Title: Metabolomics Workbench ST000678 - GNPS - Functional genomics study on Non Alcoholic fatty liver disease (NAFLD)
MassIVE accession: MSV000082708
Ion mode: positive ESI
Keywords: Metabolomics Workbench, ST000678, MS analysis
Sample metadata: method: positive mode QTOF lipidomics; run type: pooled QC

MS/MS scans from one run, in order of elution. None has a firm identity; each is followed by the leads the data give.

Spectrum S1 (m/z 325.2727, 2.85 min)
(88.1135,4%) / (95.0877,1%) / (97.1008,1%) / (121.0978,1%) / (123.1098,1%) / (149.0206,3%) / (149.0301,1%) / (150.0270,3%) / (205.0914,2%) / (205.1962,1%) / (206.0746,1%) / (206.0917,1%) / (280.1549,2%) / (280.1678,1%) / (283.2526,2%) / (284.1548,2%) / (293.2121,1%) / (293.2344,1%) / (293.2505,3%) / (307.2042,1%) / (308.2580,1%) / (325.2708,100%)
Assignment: By mass alone: 97.1008 C7H13+. Formula: undetermined. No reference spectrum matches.

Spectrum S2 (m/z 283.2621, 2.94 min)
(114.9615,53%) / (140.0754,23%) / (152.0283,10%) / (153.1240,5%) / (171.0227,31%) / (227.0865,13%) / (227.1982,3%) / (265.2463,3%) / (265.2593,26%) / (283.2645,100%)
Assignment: Ion formula probably C18H35O2+. This scan alone may not settle the call.

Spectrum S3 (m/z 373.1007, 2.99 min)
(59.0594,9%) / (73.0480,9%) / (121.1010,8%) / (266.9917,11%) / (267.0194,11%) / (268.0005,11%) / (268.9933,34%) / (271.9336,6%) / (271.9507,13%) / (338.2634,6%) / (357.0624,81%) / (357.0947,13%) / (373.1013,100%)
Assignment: By mass alone: 121.1010 C9H13+, 59.0594 C2H7N2+. Formula: undetermined. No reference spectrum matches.
